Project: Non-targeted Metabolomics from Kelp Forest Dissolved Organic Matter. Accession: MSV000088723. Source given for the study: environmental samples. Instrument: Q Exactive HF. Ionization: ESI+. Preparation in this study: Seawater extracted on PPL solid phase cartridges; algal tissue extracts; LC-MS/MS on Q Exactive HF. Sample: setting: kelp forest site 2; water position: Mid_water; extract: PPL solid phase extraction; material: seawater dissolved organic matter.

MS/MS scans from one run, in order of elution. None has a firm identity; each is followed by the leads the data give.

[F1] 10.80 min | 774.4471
401.2086|100%
189.0312|63%
74.0970|49% C4H12N+
245.0939|46%
241.0626|32%
83.0497|32% C5H7O+
701.3591|11% C37H59KO8P+
57.0706|10% C4H9+
218.0429|6%
101.0602|5% C5H9O2+
Ion formula probably C41H70KNO8P+. This ion alone may not settle the call. Estimated probability 0.59.

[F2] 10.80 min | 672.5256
89.0602|100% C4H9O2+
133.0861|47% C6H13O3+
74.0970|22%
177.1124|11% C8H17O4+
87.0447|6% C4H7O2+
57.0706|5% C4H9+
Ion formula probably C34H74NO11+. Class: Organooxygen compounds. Estimated probability 0.87.

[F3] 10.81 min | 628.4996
89.0602|100% C4H9O2+
133.0860|54% C6H13O3+
74.0970|19%
177.1122|12% C8H17O4+
87.0446|6% C4H7O2+
Tentatively CCCCCCCCCCCCCCOCCOCCOCCOCCOCCOCCOCCOCCOCCO or a related isomer (C32H66O10, [M+NH4]+). Class: Organooxygen compounds. Estimated probability 0.53.
Possible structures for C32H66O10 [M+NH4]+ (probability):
- CCCCCCCCCCCCCCOCCOCCOCCOCCOCCOCCOCCOCCOCCO 53%
- not listed 47%

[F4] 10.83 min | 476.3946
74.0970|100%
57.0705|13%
Fragments with one fitting formula: 74.0970 C4H12N+. Tentative formulas, best first: C26H54NO6+, score 0.64.

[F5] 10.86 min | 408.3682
89.0602|100%
195.1228|46% C8H19O5+
133.0860|42%
74.0971|12%
107.0706|8% C4H11O3+
151.0965|6% C6H15O4+
177.1123|6%
218.0839|5%
57.0706|5% C4H9+
71.0862|4% C5H11+
Tentatively 2-[2-[2-(2-tetradecoxyethoxy)ethoxy]ethoxy]ethanol, CCCCCCCCCCCCCCOCCOCCOCCOCCO or a related isomer (C22H46O5, [M+NH4]+). Class: Organooxygen compounds. Estimated probability 0.64.
Possible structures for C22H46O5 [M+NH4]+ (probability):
- 2-[2-[2-(2-tetradecoxyethoxy)ethoxy]ethoxy]ethanol, CCCCCCCCCCCCCCOCCOCCOCCOCCO 64%
- not listed 36%

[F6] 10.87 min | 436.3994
74.0970|100%
89.0602|19%
57.0705|11% C4H9+
133.0861|9%
195.1233|7% C8H19O5+
303.3365|5%
Ion formula probably C24H54NO5+. Class: Organooxygen compounds. Estimated probability 0.87.

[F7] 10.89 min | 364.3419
89.0602|100%
151.0964|63% C6H15O4+
217.1090|29%
74.0971|19%
71.0862|10% C5H11+
57.0706|10% C4H9+
133.0857|9%
303.3133|8%
303.3457|7%
85.1016|5% C6H13+
Ion C20H46NO4+, likely [M+NH4]+ of C20H42O4; structure open. Estimated probability 0.75.
Possible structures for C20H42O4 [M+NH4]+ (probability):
- 2-[2-(2-tetradecoxyethoxy)ethoxy]ethanol, CCCCCCCCCCCCCCOCCOCCOCCO 51%
- 2-[2-(2-tetradecan-2-yloxyethoxy)ethoxy]ethanol, CCCCCCCCCCCCC(C)OCCOCCOCCO 5%
- not listed 44%

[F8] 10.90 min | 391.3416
89.0602|100%
133.0862|38%
71.0862|29% C5H11+
57.0705|28% C4H9+
85.1016|24% C6H13+
59.0498|21% C3H7O+
195.1230|17% C8H19O5+
107.0707|10% C4H11O3+
151.0962|8% C6H15O4+
74.0968|4%
Tentatively 2-[2-[2-(2-tetradecoxyethoxy)ethoxy]ethoxy]ethanol, CCCCCCCCCCCCCCOCCOCCOCCOCCO or a related isomer (C22H46O5, [M+H]+). Estimated probability 0.65.
Possible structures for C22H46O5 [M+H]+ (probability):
- 2-[2-[2-(2-tetradecoxyethoxy)ethoxy]ethoxy]ethanol, CCCCCCCCCCCCCCOCCOCCOCCOCCO 65%
- not listed 35%

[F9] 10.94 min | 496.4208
89.0602|100%
133.0860|34%
71.0861|27% C5H11+
57.0705|27% C4H9+
74.0970|18%
85.1017|16% C6H13+
177.1121|9%
73.0654|5% C4H9O+
Tentatively 3,6,9,12,15,18-Hexaoxadotriacontan-1-ol, CCCCCCCCCCCCCCOCCOCCOCCOCCOCCOCCO or a related isomer (C26H54O7, [M+NH4]+). Class: Organooxygen compounds. Estimated probability 0.58.
Possible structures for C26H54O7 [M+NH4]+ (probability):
- 3,6,9,12,15,18-Hexaoxadotriacontan-1-ol, CCCCCCCCCCCCCCOCCOCCOCCOCCOCCOCCO 58%
- not listed 42%

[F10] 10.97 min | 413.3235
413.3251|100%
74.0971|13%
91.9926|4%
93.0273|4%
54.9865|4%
The ion is C22H46NaO5+. This ion alone may not settle the call.

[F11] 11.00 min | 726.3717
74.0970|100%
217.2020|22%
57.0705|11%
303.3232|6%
Fragments with one fitting formula: 74.0970 C4H12N+, 57.0705 C4H9+.

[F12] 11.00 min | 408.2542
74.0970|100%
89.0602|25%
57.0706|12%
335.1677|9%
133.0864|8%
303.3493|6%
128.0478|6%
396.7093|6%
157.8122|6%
Fragments with one fitting formula: 133.0864 C6H13O3+, 89.0602 C4H9O2+, 74.0970 C4H12N+. Possible markers: 89.0602 (polyethylene glycol unit). Tentative formulas, best first: C26H34NO3+, score 0.23.

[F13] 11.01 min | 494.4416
74.0970|100%
143.1066|23% C8H15O2+
57.0706|8% C4H9+
Ion formula probably C27H60NO6+. The call may need more than this one scan. Estimated probability 0.61.

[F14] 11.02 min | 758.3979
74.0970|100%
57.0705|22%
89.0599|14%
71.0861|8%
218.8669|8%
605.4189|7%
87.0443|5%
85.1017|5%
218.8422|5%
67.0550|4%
Fragments with one fitting formula: 89.0599 C4H9O2+, 87.0443 C4H7O2+, 85.1017 C6H13+, 74.0970 C4H12N+, 71.0861 C5H11+, 57.0705 C4H9+.

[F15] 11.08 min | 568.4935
90.0554|100% C3H8NO2+
74.0970|37% C4H12N+
326.2689|13%
57.0706|9% C4H9+
97.1016|7% C7H13+
237.2213|7% C16H29O+
83.0862|7% C6H11+
69.0705|6% C5H9+
121.1014|5% C9H13+
81.0703|5% C6H9+
Tentatively CC(C)CCCCCCCCCCCC(=O)OC(CCCCCCCCCCCC(C)C)CC(=O)NCC(=O)O or a related isomer (C34H65NO5, [M+H]+). Class: Carboxylic acids and derivatives. Estimated probability 0.51.

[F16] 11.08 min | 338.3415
83.0860|100% C6H11+
69.0705|90% C5H9+
57.0706|73% C4H9+
97.1016|64% C7H13+
71.0861|51% C5H11+
81.0704|48% C6H9+
95.0861|45% C7H11+
111.1170|36% C8H15+
55.0550|31% C4H7+
121.1010|30% C9H13+
Ion C22H44NO+, likely [M+H]+ of C22H43NO; structure open. Class: Fatty Acyls. Estimated probability 0.93.

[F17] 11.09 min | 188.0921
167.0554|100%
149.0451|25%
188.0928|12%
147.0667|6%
Reads as siloxane background ion. Estimated probability 0.95.

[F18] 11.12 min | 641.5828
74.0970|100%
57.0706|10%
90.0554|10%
Fragments with one fitting formula: 90.0554 C3H8NO2+, 74.0970 C4H12N+. Tentative formulas, best first: C38H77N2O5+, score 0.26.

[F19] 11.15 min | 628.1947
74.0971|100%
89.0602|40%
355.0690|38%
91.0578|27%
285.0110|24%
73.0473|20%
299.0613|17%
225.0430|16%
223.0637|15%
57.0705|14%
Reads as siloxane background ion. Estimated probability 0.95.

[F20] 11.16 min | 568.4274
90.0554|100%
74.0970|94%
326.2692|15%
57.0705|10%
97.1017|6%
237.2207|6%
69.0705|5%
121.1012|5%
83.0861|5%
Fragments with one fitting formula: 121.1012 C9H13+, 97.1017 C7H13+, 90.0554 C3H8NO2+, 83.0861 C6H11+, 74.0970 C4H12N+, 69.0705 C5H9+.

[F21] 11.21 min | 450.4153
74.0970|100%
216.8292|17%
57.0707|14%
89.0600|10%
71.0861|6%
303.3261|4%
Fragments with one fitting formula: 89.0600 C4H9O2+, 74.0970 C4H12N+, 71.0861 C5H11+.

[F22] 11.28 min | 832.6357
74.0970|100%
89.0602|61% C4H9O2+
133.0861|17% C6H13O3+
303.3296|15%
71.0863|13% C5H11+
85.1016|13% C6H13+
87.0443|10% C4H7O2+
109.8616|6%
81.0703|6% C6H9+
73.0651|5% C4H9O+
Ion formula probably C42H90NO14+. Estimated probability 0.86.

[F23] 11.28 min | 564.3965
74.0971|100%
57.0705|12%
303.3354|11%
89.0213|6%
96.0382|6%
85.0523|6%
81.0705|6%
Fragments with one fitting formula: 81.0705 C6H9+, 74.0971 C4H12N+, 57.0705 C4H9+.

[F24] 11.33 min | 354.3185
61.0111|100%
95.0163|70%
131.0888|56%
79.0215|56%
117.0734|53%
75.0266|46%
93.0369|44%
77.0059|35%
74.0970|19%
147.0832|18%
Fragments with one fitting formula: 74.0970 C4H12N+.

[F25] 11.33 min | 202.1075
73.0290|100% C3H5O2+
202.1077|53% C9H16NO4+ precursor
161.0822|53% C7H13O4+
130.0864|46% C6H12NO2+
120.0561|9%
93.0451|4%
179.0930|4%
The ion is C9H16NO4+. Class: Carboxylic acids and derivatives. This scan alone may not settle the call. Estimated probability 0.97.

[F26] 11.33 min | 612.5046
89.0602|100%
133.0860|37%
71.0861|31% C5H11+
57.0706|29% C4H9+
85.1017|21% C6H13+
74.0970|13%
177.1120|9%
73.0653|8% C4H9O+
97.1015|6% C7H13+
216.8840|6%
Tentatively CCCCCCCCCCCCOCCOCCOCCOCCOCCOCCOCCOCCOCCCC or a related isomer (C32H66O9, [M+NH4]+). Estimated probability 0.65.
Possible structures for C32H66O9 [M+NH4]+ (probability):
- CCCCCCCCCCCCOCCOCCOCCOCCOCCOCCOCCOCCOCCCC 65%
- CCCCCCCCCCCCCCCCOCCOCCOCCOCCOCCOCCOCCOCCO 4%
- not listed 31%

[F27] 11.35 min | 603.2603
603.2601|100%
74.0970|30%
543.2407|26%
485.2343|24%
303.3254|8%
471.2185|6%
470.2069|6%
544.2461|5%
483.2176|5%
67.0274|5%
Losses from the precursor: C2H4O2 to 543.2407, C5H8O4 to 471.2185. Fragments with one fitting formula: 74.0970 C4H12N+.

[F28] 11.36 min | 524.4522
89.0602|100%
133.0861|38%
71.0862|30% C5H11+
57.0706|28% C4H9+
85.1017|21% C6H13+
74.0971|17%
177.1119|10%
73.0654|6% C4H9O+
97.1016|5% C7H13+
Tentatively CCCCCCCCCCCCCCCCOCCOCCOCCOCCOCCOCCO or a related isomer (C28H58O7, [M+NH4]+). Class: Organooxygen compounds. Estimated probability 0.67.
Possible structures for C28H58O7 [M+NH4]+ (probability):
- CCCCCCCCCCCCCCCCOCCOCCOCCOCCOCCOCCO 67%
- not listed 33%

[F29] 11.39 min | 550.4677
89.0602|100%
133.0860|35%
69.0705|25% C5H9+
83.0860|23% C6H11+
97.1016|22% C7H13+
57.0706|12% C4H9+
95.0860|10% C7H11+
74.0970|10%
55.0549|9% C4H7+
111.1168|9% C8H15+
Tentatively CCCCCCCCC=CCCCCCCCCOCCOCCOCCOCCOCCOCCO or a related isomer (C30H60O7, [M+NH4]+). Estimated probability 0.63.
Possible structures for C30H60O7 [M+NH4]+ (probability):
- CCCCCCCCC=CCCCCCCCCOCCOCCOCCOCCOCCOCCO 63%
- not listed 37%

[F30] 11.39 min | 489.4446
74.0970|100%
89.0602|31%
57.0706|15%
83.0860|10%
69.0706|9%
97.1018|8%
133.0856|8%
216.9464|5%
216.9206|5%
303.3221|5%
Fragments with one fitting formula: 97.1018 C7H13+, 89.0602 C4H9O2+, 83.0860 C6H11+, 74.0970 C4H12N+. Possible markers: 89.0602 (polyethylene glycol unit).
